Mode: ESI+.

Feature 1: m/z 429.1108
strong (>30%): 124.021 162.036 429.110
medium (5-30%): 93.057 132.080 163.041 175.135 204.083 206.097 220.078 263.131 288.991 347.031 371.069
By mass alone: 132.080 C9H10N+. Candidate ion formulas, none certain: C21H21N2O6S+, score 0.08. Eluted at 10.7 min.

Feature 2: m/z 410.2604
strong (>30%): 184.098 [C12H12N2+•] 185.105 [C12H13N2+] 227.062 [C13H11N2S+] 269.199 [C18H25N2+] 410.260 [precursor]
medium (5-30%): 93.056 194.083 [C13H10N2+•] 200.052 [C12H10NS+] 201.058 228.066
weak (<5%): 83.085 [C6H11+] 120.080 [C8H10N+] 210.101 [C13H12N3+] 270.203
Ion formula probably C25H36N3S+. Eluted at 10.8 min.

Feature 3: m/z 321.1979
strong (>30%): 115.032 [C4H7N2S+] 157.042 [C6H9N2OS+] 239.120 [C12H19N2OS+ (C6H10 lost)]
medium (5-30%): 83.085 [C6H11+] 139.032 [C6H7N2S+] 240.123 321.197 [precursor]
weak (<5%): 197.109 [C10H17N2S+]
C18H29N2OS+; most likely C18H28N2OS as [M+H]+. No structure assigned. Class: Organonitrogen compounds. Eluted at 10.9 min.

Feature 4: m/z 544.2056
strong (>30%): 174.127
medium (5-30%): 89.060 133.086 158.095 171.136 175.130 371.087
By mass alone: 174.127 C12H16N+, 158.095 C11H12N+, 133.086 C6H13O3+, 89.060 C4H9O2+. Eluted at 10.9 min.

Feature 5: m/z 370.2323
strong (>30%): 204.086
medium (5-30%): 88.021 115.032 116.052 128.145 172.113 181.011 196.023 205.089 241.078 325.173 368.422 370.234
Candidate ion formulas, none certain: C19H36N3S2+, score 0.11. Eluted at 10.9 min.

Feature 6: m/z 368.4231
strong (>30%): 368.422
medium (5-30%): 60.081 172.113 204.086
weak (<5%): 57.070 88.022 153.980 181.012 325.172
By mass alone: 60.081 C3H10N+, 57.070 C4H9+. Eluted at 11.0 min.

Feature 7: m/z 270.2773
strong (>30%): 270.278 [precursor]
medium (5-30%): 130.158 [C8H20N+]
weak (<5%): 86.058 102.092 [C5H12NO+] 116.053 116.105 [C6H14NO+] 131.162 172.116 184.099
C17H36NO+; most likely C17H35NO as [M+H]+. No structure assigned. A better scan would help confirm this. Eluted at 11.0 min.
Chance of each structure for C17H35NO [M+H]+: N,N-bis(2-methylpropyl)nonanamide, CCCCCCCCC(=O)N(CC(C)C)CC(C)C 0.06; Capsi-amide, CC(=O)NCCCCCCCCCCCCC(C)C 0.04; N,N-dibutylnonanamide, CCCCCCCCC(=O)N(CCCC)CCCC 0.04; none of these 0.86

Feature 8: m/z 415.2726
strong (>30%): 227.129 [C15H17NO+•] 415.272 [precursor]
medium (5-30%): 226.122 [C15H16NO+] 228.133 242.153 [C16H20NO+] 385.226 [C26H29N2O+ (C2H6 lost)]
weak (<5%): 198.126 [C14H16N+] 199.133 212.107 [C14H14NO+] 214.156 357.193 [C24H25N2O+ (C4H10 lost)] 370.200 371.211 [C25H27N2O+ (C3H8 lost)] 399.242 [C27H31N2O+ (CH4 lost)]
Ion formula probably C28H35N2O+. Eluted at 11.0 min.

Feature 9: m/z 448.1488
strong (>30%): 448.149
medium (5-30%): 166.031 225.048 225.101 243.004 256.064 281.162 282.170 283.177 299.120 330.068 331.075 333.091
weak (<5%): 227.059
No annotation. Eluted at 11.1 min.

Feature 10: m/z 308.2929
strong (>30%): 72.044 [C3H6NO+] 308.293 [precursor]
medium (5-30%): 81.069 [C6H9+] 95.085 [C7H11+] 100.075 [C5H10NO+] 114.091 [C6H12NO+] 128.106 [C7H14NO+] 142.124 156.137 [C9H18NO+] 170.154
weak (<5%): 83.085 [C6H11+] 182.153 [C11H20NO+] 198.185 [C12H24NO+] 212.201 [C13H26NO+ (C7H12 lost)]
A weak lead: FA 18:2 amide of dimethylamine, C20H37NO, [M+H]+. Eluted at 11.1 min.

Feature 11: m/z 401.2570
strong (>30%): 214.158 [C15H20N+] 345.194 [C23H25N2O+ (C4H8 lost)] 401.257 [precursor]
medium (5-30%): 172.113 184.111 [C13H14N+] 198.125 315.146 329.166 330.172 [C22H22N2O+•] 346.201 [C23H26N2O+•] 353.198 [C25H25N2+ (C2H8O lost)] 371.208 [C25H27N2O+ (C2H6 lost)]
weak (<5%): 157.089 158.094
Ion formula probably C27H33N2O+. Eluted at 11.2 min.

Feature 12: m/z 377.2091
strong (>30%): 116.052 [C5H10NS+] 172.115 [C9H18NS+]
medium (5-30%): 173.118
C18H37N2S3+; most likely C18H36N2S3 as [M+H]+. No structure assigned. Eluted at 11.2 min.
Chance of each structure for C18H36N2S3 [M+H]+: dibutylcarbamothioyl N,N-dibutylcarbamodithioate, CCCCN(CCCC)C(=S)SC(=S)N(CCCC)CCCC 0.45; CC(C)CN(CC(C)C)C(=S)SC(=S)N(CC(C)C)CC(C)C 0.03; none of these 0.52

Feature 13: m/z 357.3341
strong (>30%): 83.085 [C6H11+] 93.069 [C7H9+] 95.085 [C7H11+] 97.100 [C7H13+] 125.095 [C8H13O+] 139.111 [C9H15O+] 149.132 [C11H17+] 153.126 [C10H17O+] 158.096 167.142 [C11H19O+] 174.126 194.142 303.303 [C22H39+ (3 H2O lost)] 321.312 [C22H41O+ (2 H2O lost)]
C22H45O3+; most likely C22H44O3 as [M+H]+. No structure assigned. Eluted at 11.3 min.
Chance of each structure for C22H44O3 [M+H]+: 22-hydroxydocosanoate, O=C(O)CCCCCCCCCCCCCCCCCCCCCO 0.31; 9-hydroxydocosanoic acid, CCCCCCCCCCCCCC(O)CCCCCCCC(=O)O 0.03; none of these 0.66

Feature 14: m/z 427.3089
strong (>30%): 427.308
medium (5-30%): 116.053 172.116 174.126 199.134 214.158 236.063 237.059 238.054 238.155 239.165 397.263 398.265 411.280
Ion formula probably C30H39N2+. Eluted at 11.4 min.

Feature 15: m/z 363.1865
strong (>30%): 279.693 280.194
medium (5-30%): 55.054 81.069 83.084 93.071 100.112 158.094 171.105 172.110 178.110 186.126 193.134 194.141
By mass alone: 100.112 C6H14N+, 81.069 C6H9+, 55.054 C4H7+. Eluted at 11.5 min.

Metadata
Sample origin: Streptomyces sp. BRA-346
Instrument: ESI-qQTOF Impact II
Extract: ethyl acetate crude extract
Method: positive mode UPLC-MS/MS
Treatment: no elicitor
Data set: Streptomyces sp. BRA-346 ChemicalElicitation Sup
